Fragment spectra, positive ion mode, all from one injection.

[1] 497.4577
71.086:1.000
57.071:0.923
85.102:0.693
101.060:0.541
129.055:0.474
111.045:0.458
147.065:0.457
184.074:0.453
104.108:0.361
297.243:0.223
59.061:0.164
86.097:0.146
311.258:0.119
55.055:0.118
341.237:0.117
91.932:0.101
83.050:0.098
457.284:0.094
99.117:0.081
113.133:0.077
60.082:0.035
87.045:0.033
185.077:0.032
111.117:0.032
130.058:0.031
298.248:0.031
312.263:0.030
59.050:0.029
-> Small ions: 113.133 C8H17+, 104.108 C5H14NO+, 99.117 C7H15+, 86.097 C5H12N+, 85.102 C6H13+, 71.086 C5H11+, 59.061 C2H7N2+, 57.071 C4H9+, 55.055 C4H7+. RT 6.5 min.

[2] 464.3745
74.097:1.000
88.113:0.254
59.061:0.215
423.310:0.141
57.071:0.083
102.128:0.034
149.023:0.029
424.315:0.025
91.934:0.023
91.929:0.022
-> Tentative composition C28H50NO4+. A better scan would help confirm this. (p = 0.83). RT 6.5 min.
Annotated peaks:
57.071 C4H9+
74.097 C4H12N+
88.113 C5H14N+

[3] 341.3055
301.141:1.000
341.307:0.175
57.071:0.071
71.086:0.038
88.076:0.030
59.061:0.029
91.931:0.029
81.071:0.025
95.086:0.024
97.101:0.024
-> Composition C21H41O3+; not identified further. Much of the strong signal is not assigned to this ion. RT 6.5 min.

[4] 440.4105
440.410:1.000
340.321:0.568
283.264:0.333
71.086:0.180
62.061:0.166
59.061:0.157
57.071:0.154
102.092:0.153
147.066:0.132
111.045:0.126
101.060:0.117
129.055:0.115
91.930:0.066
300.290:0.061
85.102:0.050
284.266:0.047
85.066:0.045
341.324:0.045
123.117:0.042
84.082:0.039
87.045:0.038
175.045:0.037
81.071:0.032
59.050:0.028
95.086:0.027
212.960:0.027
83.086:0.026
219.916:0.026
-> Ion C27H54NO3+, likely [M+H]+ of C27H53NO3; structure open. A better scan would help confirm this. (p = 0.91). RT 6.6 min.
Structure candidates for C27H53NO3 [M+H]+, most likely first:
CCCCCCCCCCCCCCCC(=O)OCCN1C(C)(C)CC(O)CC1(C)C (in silico) 0.18
none of these 0.82
Annotated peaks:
57.071 C4H9+
59.050 C3H7O+
62.061 C2H8NO+
71.086 C5H11+
81.071 C6H9+
83.086 C6H11+
84.082 C5H10N+
85.066 C5H9O+
85.102 C6H13+
87.045 C4H7O2+
95.086 C7H11+
101.060 C5H9O2+
102.092 C5H12NO+
111.045 C6H7O2+
123.117 C9H15+
129.055 C6H9O3+
283.264 C18H35O2+ loss of C9H19NO
300.290 C18H38NO2+ loss of C9H16O
340.321 C21H42NO2+ loss of C6H12O
440.410 precursor

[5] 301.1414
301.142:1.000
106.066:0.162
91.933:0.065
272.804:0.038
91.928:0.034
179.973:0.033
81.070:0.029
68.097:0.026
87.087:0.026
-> Small ions: 106.066 C7H8N+, 81.070 C6H9+. RT 6.6 min.

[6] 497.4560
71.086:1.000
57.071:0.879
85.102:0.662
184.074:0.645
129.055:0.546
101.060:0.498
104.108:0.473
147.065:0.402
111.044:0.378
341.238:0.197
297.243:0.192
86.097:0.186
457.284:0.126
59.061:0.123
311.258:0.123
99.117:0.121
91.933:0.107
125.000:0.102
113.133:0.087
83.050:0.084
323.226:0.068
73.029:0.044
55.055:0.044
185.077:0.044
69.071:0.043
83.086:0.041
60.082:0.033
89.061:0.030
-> Small ions: 113.133 C8H17+, 104.108 C5H14NO+, 99.117 C7H15+, 86.097 C5H12N+, 85.102 C6H13+, 71.086 C5H11+, 59.061 C2H7N2+, 57.071 C4H9+. RT 6.7 min.

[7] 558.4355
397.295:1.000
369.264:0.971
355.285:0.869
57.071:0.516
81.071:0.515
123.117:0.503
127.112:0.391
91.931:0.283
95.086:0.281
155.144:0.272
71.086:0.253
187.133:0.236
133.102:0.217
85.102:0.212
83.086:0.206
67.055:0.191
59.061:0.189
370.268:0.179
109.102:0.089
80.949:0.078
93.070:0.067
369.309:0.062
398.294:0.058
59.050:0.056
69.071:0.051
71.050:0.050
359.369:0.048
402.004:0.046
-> Tentative composition C31H60NO7+. RT 6.7 min.
Annotated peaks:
57.071 C4H9+
59.050 C3H7O+
67.055 C5H7+
69.071 C5H9+
71.050 C4H7O+
71.086 C5H11+
81.071 C6H9+
83.086 C6H11+
85.102 C6H13+
93.070 C7H9+
95.086 C7H11+
109.102 C8H13+
123.117 C9H15+
127.112 C8H15O+
133.102 C10H13+
155.144 C10H19O+
187.133 C10H19O3+
355.285 C21H39O4+
359.369 C26H47+ loss of C5H13NO7
369.264 C21H37O5+ loss of C10H23NO2
397.295 C23H41O5+ loss of C8H19NO2
398.294 C22H40NO5+ loss of C9H20O2

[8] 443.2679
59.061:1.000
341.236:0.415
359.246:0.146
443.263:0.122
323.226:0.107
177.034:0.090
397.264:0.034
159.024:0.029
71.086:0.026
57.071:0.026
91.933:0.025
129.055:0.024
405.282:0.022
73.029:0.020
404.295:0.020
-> Small ions: 59.061 C2H7N2+. Formula candidates: C21H39N4O4S+ (score 0.18, explains 85%). RT 6.7 min.

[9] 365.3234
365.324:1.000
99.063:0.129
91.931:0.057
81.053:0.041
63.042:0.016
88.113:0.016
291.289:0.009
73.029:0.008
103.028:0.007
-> Small ions: 88.113 C5H14N+, 73.029 C3H5O2+. RT 6.7 min.

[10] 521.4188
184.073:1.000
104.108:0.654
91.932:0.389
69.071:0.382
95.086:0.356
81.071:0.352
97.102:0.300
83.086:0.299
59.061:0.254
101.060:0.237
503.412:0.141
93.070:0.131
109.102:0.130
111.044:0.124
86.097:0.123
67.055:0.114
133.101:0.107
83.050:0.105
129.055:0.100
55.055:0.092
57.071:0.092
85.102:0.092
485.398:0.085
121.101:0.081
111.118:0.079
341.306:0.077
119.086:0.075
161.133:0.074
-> Neutral losses: H2O to 503.412. Small ions: 161.133 C12H17+, 119.086 C9H11+, 111.118 C8H15+, 109.102 C8H13+, 104.108 C5H14NO+, 97.102 C7H13+, 95.086 C7H11+, 93.070 C7H9+, 86.097 C5H12N+, 85.102 C6H13+, 83.086 C6H11+, 81.071 C6H9+, 69.071 C5H9+, 67.055 C5H7+, 59.061 C2H7N2+, 57.071 C4H9+, 55.055 C4H7+. RT 6.8 min.

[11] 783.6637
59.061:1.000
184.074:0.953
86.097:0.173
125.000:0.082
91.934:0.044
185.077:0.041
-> Small ions: 86.097 C5H12N+, 59.061 C2H7N2+. RT 6.8 min.

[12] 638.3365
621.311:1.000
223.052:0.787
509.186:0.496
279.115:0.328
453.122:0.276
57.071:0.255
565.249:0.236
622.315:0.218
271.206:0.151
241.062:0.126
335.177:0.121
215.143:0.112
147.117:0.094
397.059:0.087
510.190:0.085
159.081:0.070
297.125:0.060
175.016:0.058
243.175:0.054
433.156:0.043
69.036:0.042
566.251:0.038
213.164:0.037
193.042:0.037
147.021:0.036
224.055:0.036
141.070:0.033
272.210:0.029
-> [M+NH4]+ of C33H50O7P2; best candidate, uncertain: CC(C)(C)c1ccc(OP2OCC3(CO2)COP(=O)(Oc2ccc(C(C)(C)C)cc2C(C)(C)C)OC3)c(C(C)(C)C)c1. (p = 0.55). RT 6.8 min.
Structure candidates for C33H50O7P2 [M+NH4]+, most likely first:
CC(C)(C)c1ccc(OP2OCC3(CO2)COP(=O)(Oc2ccc(C(C)(C)C)cc2C(C)(C)C)OC3)c(C(C)(C)C)c1 0.55
none of these 0.45
Annotated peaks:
57.071 C4H9+
147.117 C11H15+
159.081 C11H11O+
175.016 C6H8O4P+
215.143 C15H19O+
241.062 C11H14O4P+
243.175 C17H23O+
271.206 C19H27O+
297.125 C15H22O4P+
397.059 C17H19O7P2+
433.156 C19H31O7P2+
453.122 C21H27O7P2+ loss of C12H27N
509.186 C25H35O7P2+ loss of C8H19N
565.249 C29H43O7P2+ loss of C4H11N
621.311 C33H51O7P2+ loss of NH3

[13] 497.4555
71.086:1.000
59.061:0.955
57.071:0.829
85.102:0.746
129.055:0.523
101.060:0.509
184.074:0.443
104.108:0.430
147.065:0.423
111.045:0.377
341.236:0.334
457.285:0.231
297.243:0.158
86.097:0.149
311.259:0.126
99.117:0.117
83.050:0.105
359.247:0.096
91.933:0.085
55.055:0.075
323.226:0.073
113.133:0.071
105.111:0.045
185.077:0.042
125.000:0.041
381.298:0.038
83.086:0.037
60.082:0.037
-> Small ions: 113.133 C8H17+, 104.108 C5H14NO+, 99.117 C7H15+, 86.097 C5H12N+, 85.102 C6H13+, 71.086 C5H11+, 59.061 C2H7N2+, 57.071 C4H9+, 55.055 C4H7+. RT 7.0 min.

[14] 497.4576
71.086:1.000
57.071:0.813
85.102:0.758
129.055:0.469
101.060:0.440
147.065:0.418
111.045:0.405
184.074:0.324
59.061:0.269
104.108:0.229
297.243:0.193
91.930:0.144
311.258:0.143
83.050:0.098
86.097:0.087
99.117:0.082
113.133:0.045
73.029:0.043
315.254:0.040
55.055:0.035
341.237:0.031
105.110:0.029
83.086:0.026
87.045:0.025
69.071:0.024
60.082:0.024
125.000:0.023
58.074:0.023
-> Small ions: 104.108 C5H14NO+, 99.117 C7H15+, 86.097 C5H12N+, 85.102 C6H13+, 71.086 C5H11+, 59.061 C2H7N2+, 57.071 C4H9+. RT 7.1 min.

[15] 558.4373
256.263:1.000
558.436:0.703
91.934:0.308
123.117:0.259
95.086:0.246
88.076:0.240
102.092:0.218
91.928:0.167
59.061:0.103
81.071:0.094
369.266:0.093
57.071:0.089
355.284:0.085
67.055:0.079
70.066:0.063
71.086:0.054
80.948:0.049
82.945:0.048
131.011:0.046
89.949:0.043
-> Small ions: 95.086 C7H11+, 88.076 C4H10NO+, 81.071 C6H9+, 71.086 C5H11+, 70.066 C4H8N+, 67.055 C5H7+, 59.061 C2H7N2+, 57.071 C4H9+. RT 7.1 min.

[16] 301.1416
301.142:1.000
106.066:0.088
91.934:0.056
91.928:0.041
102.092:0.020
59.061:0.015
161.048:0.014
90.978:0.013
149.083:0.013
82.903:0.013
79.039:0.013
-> Small ions: 106.066 C7H8N+, 79.039 C2H7O3+, 59.061 C2H7N2+. RT 7.1 min.

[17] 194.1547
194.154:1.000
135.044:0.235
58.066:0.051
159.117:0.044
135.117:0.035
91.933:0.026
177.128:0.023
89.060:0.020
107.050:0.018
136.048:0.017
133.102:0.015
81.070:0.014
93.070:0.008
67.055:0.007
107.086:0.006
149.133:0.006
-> Ion C12H20NO+, likely [M+H]+ of C12H19NO; structure open. RT 7.1 min.

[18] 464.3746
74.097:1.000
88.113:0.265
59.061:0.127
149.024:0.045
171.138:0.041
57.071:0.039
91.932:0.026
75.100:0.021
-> Tentative composition C28H50NO4+. A better scan would help confirm this. (p = 0.83). RT 7.2 min.
Annotated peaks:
74.097 C4H12N+
88.113 C5H14N+
149.024 C8H5O3+
171.138 C10H19O2+

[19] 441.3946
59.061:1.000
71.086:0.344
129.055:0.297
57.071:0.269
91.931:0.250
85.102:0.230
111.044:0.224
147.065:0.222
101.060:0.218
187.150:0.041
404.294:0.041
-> Ion C27H53O4+, likely [M+H]+ of C27H52O4; structure open. Class: Fatty Acyls. (p = 0.89). RT 7.2 min.
Structure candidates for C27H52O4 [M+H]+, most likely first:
CCCCCCCCCCCCCOC(=O)CCCCC(=O)OCCCCCCCC (in silico) 0.14
none of these 0.86
Annotated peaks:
57.071 C4H9+
71.086 C5H11+
85.102 C6H13+
101.060 C5H9O2+
111.044 C6H7O2+
129.055 C6H9O3+
147.065 C6H11O4+
187.150 C14H19+

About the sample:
Organism: Homo sapiens
Acquired on: Q-Exactive
Preparation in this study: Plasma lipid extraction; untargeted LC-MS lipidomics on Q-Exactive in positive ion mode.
Material: plasma
Method: positive mode LC-MS, Q-Exactive
Clinical group: early-stage lung cancer
Study: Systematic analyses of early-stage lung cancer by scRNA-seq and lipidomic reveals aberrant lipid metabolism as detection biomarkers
